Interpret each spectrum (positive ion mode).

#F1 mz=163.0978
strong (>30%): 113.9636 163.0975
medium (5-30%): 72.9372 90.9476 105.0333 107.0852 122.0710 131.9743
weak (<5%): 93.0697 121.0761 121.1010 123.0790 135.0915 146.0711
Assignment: Tentative composition C8H11N4+. The call may need more than this one scan. Elutes at 502 s.

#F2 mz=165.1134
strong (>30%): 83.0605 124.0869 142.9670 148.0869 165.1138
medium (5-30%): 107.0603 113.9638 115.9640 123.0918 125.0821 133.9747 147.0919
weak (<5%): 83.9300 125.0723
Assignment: Tentative composition C8H13N4+. Elutes at 490 s.
Peak assignments: m/z 83.0605 C4H7N2+ loss of C4H6N2; m/z 107.0603 C6H7N2+ loss of C2H6N2; m/z 123.0918 C7H11N2+ loss of CH2N2; m/z 124.0869 C6H10N3+ loss of C2H3N; m/z 125.0821 C5H9N4+ loss of C3H4; m/z 148.0869 C8H10N3+ loss of NH3; m/z 165.1138 precursor

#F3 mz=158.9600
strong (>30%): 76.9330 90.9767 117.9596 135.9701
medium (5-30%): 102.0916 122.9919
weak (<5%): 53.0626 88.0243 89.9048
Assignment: Likely inorganic or metal-containing ion. Elutes at 521 s.

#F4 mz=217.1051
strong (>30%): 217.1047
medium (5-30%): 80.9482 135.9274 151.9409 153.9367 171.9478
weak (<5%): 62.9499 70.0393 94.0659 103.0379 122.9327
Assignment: Likely inorganic or metal-containing ion. Elutes at 503 s.

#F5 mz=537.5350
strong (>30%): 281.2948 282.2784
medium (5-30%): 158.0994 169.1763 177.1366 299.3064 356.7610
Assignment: [M+H]+ of C34H68N2O2; probably N-[2-(hexadecanoylamino)ethyl]hexadecanamide, CCCCCCCCCCCCCCCC(=O)NCCNC(=O)CCCCCCCCCCCCCCC or a near isomer. Elutes at 501 s.
Peak assignments: m/z 281.2948 C18H37N2+; m/z 282.2784 C18H36NO+; m/z 299.3064 C18H39N2O+
Ranked candidates for C34H68N2O2 [M+H]+: N-[2-(hexadecanoylamino)ethyl]hexadecanamide, CCCCCCCCCCCCCCCC(=O)NCCNC(=O)CCCCCCCCCCCCCCC (72%); 2-hexyl-N-[2-(2-hexyldecanoylamino)ethyl]decanamide, CCCCCCCCC(CCCCCC)C(=O)NCCNC(=O)C(CCCCCC)CCCCCCCC (4%); none of these (24%)

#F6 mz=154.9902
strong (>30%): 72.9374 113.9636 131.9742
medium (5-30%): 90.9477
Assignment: Likely inorganic or metal-containing ion. Elutes at 500 s.

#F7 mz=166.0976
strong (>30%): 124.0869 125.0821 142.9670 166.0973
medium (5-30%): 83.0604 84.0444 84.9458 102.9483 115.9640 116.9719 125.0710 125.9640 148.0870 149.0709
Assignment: C8H12N3O+; most likely C8H11N3O as [M+H]+. No structure assigned. Elutes at 519 s.
Peak assignments: m/z 83.0604 C4H7N2+ loss of C4H5NO; m/z 84.0444 C4H6NO+ loss of C4H6N2; m/z 124.0869 C6H10N3+ loss of C2H2O; m/z 125.0710 C6H9N2O+ loss of C2H3N; m/z 148.0870 C8H10N3+ loss of H2O; m/z 149.0709 C8H9N2O+ loss of NH3; m/z 166.0973 precursor

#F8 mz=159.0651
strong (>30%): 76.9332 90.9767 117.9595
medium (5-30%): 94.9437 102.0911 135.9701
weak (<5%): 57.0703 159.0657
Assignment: Likely inorganic or metal-containing ion. Elutes at 515 s.

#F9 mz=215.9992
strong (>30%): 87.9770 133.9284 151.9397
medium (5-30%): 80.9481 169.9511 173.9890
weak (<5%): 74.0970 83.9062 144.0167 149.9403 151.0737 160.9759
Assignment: Likely inorganic or metal-containing ion. Elutes at 509 s.

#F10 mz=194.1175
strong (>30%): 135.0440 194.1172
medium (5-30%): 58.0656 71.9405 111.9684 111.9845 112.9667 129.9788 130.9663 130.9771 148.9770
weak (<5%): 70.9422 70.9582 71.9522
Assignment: C11H16NO2+; most likely C11H16NO2 as [M]+. No structure assigned. Elutes at 499 s.

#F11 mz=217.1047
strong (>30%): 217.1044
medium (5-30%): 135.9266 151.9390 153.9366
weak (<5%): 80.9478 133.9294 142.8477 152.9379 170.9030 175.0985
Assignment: Likely inorganic or metal-containing ion. Elutes at 525 s.

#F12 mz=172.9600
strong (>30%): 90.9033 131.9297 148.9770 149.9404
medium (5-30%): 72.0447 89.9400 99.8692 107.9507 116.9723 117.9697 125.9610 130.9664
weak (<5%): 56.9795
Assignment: Likely inorganic or metal-containing ion. Elutes at 508 s.

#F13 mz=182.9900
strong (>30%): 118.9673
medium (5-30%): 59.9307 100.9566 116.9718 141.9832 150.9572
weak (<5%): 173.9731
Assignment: Likely inorganic or metal-containing ion. Elutes at 506 s.

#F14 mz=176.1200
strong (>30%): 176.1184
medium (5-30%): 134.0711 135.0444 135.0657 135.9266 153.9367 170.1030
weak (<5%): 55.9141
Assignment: Low-mass fragments fit 134.0711 C7H8N3+. Elutes at 515 s.

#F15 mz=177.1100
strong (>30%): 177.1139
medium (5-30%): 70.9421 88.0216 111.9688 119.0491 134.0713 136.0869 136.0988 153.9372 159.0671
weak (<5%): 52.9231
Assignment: Not annotated. Elutes at 534 s.

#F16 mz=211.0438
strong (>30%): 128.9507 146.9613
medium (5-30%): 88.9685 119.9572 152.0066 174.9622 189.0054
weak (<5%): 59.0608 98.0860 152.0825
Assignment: Likely inorganic or metal-containing ion. Elutes at 502 s.

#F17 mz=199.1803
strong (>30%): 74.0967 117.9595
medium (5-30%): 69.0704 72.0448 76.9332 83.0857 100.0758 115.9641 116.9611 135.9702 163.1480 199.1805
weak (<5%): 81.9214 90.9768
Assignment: C11H23N2O+; most likely C11H22N2O as [M+H]+. No structure assigned. Likely class: Organic carbonic acids and derivatives. Elutes at 504 s.
Peak assignments: m/z 69.0704 C5H9+; m/z 72.0448 C3H6NO+; m/z 74.0967 C4H12N+; m/z 83.0857 C6H11+; m/z 100.0758 C5H10NO+ loss of C6H13N; m/z 199.1805 precursor
Ranked candidates for C11H22N2O [M+H]+: 3-cyclohexyl-1,1-diethylurea, CCN(CC)C(=O)NC1CCCCC1 (49%); none of these (51%)

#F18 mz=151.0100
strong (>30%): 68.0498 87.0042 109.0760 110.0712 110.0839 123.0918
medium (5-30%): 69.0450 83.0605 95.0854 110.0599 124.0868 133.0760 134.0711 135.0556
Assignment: Not annotated. Elutes at 527 s.

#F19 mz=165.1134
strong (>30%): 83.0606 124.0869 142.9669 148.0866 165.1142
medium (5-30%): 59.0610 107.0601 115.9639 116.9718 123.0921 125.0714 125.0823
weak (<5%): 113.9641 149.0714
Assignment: Tentative composition C8H13N4+. Elutes at 513 s.
Peak assignments: m/z 59.0610 C2H7N2+; m/z 83.0606 C4H7N2+ loss of C4H6N2; m/z 107.0601 C6H7N2+ loss of C2H6N2; m/z 123.0921 C7H11N2+ loss of CH2N2; m/z 124.0869 C6H10N3+ loss of C2H3N; m/z 125.0823 C5H9N4+ loss of C3H4; m/z 148.0866 C8H10N3+ loss of NH3; m/z 165.1142 precursor

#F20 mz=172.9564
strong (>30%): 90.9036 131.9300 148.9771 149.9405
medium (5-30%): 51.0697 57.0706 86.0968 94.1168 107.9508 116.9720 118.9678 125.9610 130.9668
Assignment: Likely inorganic or metal-containing ion. Elutes at 519 s.

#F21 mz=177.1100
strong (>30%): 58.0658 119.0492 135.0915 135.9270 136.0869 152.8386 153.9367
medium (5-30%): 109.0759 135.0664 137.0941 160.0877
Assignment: Low-mass fragments fit 109.0759 C6H9N2+. Elutes at 511 s.

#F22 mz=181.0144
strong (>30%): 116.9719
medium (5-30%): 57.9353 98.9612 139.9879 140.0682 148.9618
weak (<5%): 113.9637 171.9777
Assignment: Likely inorganic or metal-containing ion. Elutes at 510 s.

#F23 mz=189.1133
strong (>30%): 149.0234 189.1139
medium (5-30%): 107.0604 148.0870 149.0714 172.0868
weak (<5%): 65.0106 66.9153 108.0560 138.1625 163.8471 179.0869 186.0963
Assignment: Composition C10H13N4+; not identified further. Elutes at 529 s.
Peak assignments: m/z 107.0604 C6H7N2+ loss of C4H6N2; m/z 108.0560 C5H6N3+ loss of C5H7N; m/z 148.0870 C8H10N3+ loss of C2H3N; m/z 172.0868 C10H10N3+ loss of NH3; m/z 189.1139 precursor

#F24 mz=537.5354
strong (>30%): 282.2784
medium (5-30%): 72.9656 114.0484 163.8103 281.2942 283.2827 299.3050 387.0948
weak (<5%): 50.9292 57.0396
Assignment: [M+H]+ of C34H68N2O2; a weak lead is N-[2-(hexadecanoylamino)ethyl]hexadecanamide, CCCCCCCCCCCCCCCC(=O)NCCNC(=O)CCCCCCCCCCCCCCC or something close to it. Elutes at 527 s.
Peak assignments: m/z 281.2942 C18H37N2+; m/z 282.2784 C18H36NO+; m/z 299.3050 C18H39N2O+
Ranked candidates for C34H68N2O2 [M+H]+: N-[2-(hexadecanoylamino)ethyl]hexadecanamide, CCCCCCCCCCCCCCCC(=O)NCCNC(=O)CCCCCCCCCCCCCCC (67%); none of these (33%)

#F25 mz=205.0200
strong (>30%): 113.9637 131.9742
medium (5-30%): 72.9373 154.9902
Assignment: Likely inorganic or metal-containing ion. Elutes at 519 s.

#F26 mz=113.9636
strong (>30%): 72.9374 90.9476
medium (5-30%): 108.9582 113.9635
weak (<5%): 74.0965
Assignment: Likely iron adduct ion: FeC2H4NO+. Elutes at 505 s.

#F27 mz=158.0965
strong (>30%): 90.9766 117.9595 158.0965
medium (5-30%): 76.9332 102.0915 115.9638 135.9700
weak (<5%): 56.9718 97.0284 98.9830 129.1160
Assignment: Likely inorganic or metal-containing ion. A better scan would help confirm this. Elutes at 521 s.

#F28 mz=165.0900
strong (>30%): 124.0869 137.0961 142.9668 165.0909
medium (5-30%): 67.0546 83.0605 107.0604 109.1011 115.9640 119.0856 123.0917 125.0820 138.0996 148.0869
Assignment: C10H13O2+; most likely C10H12O2 as [M+H]+. No structure assigned. Elutes at 508 s.

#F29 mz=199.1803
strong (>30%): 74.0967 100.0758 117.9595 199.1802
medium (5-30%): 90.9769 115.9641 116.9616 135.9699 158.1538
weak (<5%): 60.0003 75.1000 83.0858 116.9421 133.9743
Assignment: C11H23N2O+; most likely C11H22N2O as [M+H]+. No structure assigned. Elutes at 533 s.
Peak assignments: m/z 74.0967 C4H12N+; m/z 83.0858 C6H11+; m/z 100.0758 C5H10NO+ loss of C6H13N; m/z 158.1538 C9H20NO+ loss of C2H3N; m/z 199.1802 precursor
Ranked candidates for C11H22N2O [M+H]+: 3-cyclohexyl-1,1-diethylurea, CCN(CC)C(=O)NC1CCCCC1 (49%); none of these (51%)

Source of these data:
Organism or sample type: Rattus
MS platform: Q Exactive
Preparation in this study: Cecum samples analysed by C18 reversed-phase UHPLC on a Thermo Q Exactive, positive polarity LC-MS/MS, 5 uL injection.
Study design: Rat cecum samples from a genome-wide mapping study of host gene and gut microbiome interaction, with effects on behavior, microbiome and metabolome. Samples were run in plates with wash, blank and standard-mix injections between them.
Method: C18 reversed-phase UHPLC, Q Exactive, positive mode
Material: cecum
Title: SEED - Rat Cecum
